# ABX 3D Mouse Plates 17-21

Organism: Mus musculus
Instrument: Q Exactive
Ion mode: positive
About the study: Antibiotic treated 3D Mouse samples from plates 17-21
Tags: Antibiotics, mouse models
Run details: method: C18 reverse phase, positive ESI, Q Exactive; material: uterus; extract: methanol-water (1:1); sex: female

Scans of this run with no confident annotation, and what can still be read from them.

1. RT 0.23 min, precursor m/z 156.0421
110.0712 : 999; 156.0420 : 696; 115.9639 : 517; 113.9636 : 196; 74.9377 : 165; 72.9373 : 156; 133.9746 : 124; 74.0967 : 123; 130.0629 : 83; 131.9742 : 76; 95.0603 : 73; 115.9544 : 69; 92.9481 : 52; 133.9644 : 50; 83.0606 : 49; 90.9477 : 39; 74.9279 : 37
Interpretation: Reads as inorganic or metal-containing ion. This scan alone may not settle the call.

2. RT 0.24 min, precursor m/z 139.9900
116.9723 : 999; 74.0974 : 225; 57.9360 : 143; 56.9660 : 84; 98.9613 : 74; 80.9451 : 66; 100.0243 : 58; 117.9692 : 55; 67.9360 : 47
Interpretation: Reads as inorganic or metal-containing ion.

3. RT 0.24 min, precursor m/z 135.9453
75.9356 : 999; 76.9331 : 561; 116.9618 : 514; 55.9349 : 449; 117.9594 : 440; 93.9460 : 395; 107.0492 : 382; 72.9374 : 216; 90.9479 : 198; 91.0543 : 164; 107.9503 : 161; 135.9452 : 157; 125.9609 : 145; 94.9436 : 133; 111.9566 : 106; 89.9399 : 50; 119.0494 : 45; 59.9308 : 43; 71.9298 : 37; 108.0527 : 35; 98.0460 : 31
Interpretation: Reads as inorganic or metal-containing ion.

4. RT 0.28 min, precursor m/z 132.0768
90.0549 : 999 [C3H8NO2+ loss of CH2N2]; 132.0767 : 524 [C4H10N3O2+ precursor]; 72.9374 : 310; 113.9636 : 158; 90.9476 : 125; 90.9032 : 49; 87.0553 : 39
Interpretation: Likely Creatine, CN(CC(=O)O)C(=N)N (C4H9N3O2, [M+H]+).
Candidates for C4H9N3O2 [M+H]+, with the chance of each: Creatine, CN(CC(=O)O)C(=N)N (0.86) | none of these (0.14)

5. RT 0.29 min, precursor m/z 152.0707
107.0491 : 999 [C7H7O+ loss of CH3NO]; 135.0440 : 878 [C8H7O2+ loss of NH3]; 152.0704 : 860 [C8H10NO2+ precursor]; 111.9682 : 485; 70.9581 : 395; 70.9420 : 264; 134.0600 : 230 [C8H8NO+ loss of H2O]; 129.9787 : 190; 106.0651 : 187 [C7H8N+ loss of CH2O2]; 111.9843 : 185; 88.9682 : 127; 109.0283 : 84 [C6H5O2+ loss of C2H5N]; 56.9651 : 78; 110.0345 : 72; 92.9003 : 65; 88.9524 : 65; 79.0543 : 64 [C6H7+ loss of C2H3NO2]; 128.9860 : 61; 133.9265 : 58; 113.9638 : 33; 108.0522 : 30
Interpretation: C8H10NO2+; most likely C8H9NO2 as [M+H]+. No structure assigned. This scan alone may not settle the call.
Candidates, with the chance of each: Norepinephrine, NCC(O)c1ccc(O)c(O)c1 as [M+H-H2O]+ (0.10) | Phenylglycine, NC(C(=O)O)c1ccccc1 as [M+H]+ (0.08) | Dopamine quinone, NCCC1=CC(=O)C(=O)C=C1 as [M+H]+ (0.03) | 4-(Aminomethyl)benzoic acid, NCc1ccc(C(=O)O)cc1 as [M+H]+ (0.03) | none of these (0.76)

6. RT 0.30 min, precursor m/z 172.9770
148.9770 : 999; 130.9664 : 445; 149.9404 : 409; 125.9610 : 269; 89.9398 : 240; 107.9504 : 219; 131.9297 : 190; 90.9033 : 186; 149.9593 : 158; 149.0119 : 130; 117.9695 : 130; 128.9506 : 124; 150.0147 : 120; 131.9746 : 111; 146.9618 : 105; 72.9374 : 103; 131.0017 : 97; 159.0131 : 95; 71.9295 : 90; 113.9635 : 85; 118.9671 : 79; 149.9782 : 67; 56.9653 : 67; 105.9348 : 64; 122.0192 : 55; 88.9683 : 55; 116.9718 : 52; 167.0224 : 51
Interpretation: Reads as inorganic or metal-containing ion.

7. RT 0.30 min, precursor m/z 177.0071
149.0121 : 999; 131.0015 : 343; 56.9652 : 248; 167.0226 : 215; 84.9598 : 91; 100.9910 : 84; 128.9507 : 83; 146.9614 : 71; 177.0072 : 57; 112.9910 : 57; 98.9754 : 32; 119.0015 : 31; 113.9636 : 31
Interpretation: Probably not a sample metabolite as such: calcium adduct ion, CaC4H9O5+.

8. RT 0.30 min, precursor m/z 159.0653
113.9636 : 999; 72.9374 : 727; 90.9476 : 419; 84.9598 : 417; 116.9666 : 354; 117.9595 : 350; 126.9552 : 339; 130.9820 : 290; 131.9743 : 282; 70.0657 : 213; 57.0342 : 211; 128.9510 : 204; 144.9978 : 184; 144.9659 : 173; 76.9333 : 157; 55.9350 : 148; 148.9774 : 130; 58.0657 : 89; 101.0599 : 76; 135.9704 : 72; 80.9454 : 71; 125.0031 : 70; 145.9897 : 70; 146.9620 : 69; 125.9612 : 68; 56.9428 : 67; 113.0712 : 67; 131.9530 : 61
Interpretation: Reads as inorganic or metal-containing ion. This scan alone may not settle the call.
